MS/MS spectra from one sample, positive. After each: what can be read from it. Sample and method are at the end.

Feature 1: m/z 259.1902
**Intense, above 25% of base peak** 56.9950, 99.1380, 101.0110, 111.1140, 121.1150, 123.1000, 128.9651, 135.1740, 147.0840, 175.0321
Best ion formula, uncertain: C14H27O4+. Some main peaks are unassigned, so the spectrum may be mixed. Observed at 34.3 min.

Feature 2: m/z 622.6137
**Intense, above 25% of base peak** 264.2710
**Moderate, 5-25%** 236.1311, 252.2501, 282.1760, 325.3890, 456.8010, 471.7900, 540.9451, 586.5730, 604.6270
Best ion formula, uncertain: C40H80NO3+. Observed at 34.3 min.

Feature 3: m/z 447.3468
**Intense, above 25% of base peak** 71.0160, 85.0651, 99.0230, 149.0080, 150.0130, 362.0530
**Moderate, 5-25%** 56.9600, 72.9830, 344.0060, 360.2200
Best ion formula, uncertain: C28H47O4+. Some main peaks are unassigned, so the spectrum may be mixed. Observed at 34.3 min.

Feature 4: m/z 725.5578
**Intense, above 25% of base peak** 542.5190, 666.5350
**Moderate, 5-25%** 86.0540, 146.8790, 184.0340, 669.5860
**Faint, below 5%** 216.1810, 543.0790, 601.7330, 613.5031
Best ion formula, uncertain: C39H79N2NaO6P+. Another ion of the same compound would help confirm this. (p = 0.89). Observed at 34.3 min.

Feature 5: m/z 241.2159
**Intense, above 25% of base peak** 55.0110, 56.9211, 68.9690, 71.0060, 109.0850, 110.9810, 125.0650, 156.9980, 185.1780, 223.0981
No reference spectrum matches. No confident formula. Observed at 34.3 min.

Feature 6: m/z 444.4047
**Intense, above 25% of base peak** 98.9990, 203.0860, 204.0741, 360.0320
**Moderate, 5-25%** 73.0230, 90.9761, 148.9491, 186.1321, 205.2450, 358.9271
Ion formula C26H54NO4+; adduct and structure open. This scan alone may not settle the call. Some main peaks are unassigned, so the spectrum may be mixed. Observed at 34.3 min.

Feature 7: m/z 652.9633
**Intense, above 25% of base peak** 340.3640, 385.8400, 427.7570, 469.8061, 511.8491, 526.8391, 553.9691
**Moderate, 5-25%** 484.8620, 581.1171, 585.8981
Reads as inorganic or metal-containing ion. (p = 0.65). Observed at 34.3 min.

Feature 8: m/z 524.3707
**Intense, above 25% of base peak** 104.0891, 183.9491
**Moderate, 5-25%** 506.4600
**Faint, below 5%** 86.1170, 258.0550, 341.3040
Ion formula C26H55NO7P+; adduct and structure open. Some main peaks are unassigned, so the spectrum may be mixed. Observed at 34.3 min.

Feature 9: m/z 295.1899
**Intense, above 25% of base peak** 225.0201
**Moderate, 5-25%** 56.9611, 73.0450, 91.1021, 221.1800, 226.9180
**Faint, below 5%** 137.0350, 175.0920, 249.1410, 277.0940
Reads as siloxane background ion. This scan alone may not settle the call. (p = 0.93). Observed at 34.3 min.

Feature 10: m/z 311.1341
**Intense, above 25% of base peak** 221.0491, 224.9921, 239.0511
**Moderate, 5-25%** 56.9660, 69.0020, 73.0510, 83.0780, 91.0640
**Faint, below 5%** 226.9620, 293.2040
Reads as siloxane background ion. This scan alone may not settle the call. (p = 0.93). Observed at 34.3 min.

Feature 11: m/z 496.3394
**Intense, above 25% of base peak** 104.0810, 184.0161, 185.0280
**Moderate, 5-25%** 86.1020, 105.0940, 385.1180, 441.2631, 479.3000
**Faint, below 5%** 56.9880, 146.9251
Best ion formula, uncertain: C24H51NO7P+. This scan alone may not settle the call. Some main peaks are unassigned, so the spectrum may be mixed. Observed at 34.3 min.

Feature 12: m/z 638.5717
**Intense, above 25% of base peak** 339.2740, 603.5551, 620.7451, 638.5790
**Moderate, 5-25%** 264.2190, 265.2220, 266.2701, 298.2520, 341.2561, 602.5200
Best ion formula, uncertain: C39H76NO5+. Observed at 34.3 min.

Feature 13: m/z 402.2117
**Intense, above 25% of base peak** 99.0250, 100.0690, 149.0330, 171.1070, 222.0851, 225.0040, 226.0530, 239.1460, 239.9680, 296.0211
Reads as siloxane background ion. This scan alone may not settle the call. (p = 0.93). Observed at 34.3 min.

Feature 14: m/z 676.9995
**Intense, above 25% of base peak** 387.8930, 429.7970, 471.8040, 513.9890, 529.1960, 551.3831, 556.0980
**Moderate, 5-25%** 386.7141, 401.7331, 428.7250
Reads as inorganic or metal-containing ion. This scan alone may not settle the call. (p = 0.78). Observed at 34.4 min.

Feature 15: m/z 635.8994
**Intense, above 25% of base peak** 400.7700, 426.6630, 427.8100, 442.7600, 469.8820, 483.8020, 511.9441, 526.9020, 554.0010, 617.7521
Reads as inorganic or metal-containing ion. (p = 0.65). Observed at 34.4 min.

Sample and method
Sample origin: Homo sapiens
Mass spectrometer: Orbitrap Eclipse
Material: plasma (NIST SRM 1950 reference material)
Method: MS/MS in quadrupole linear ion trap
Study: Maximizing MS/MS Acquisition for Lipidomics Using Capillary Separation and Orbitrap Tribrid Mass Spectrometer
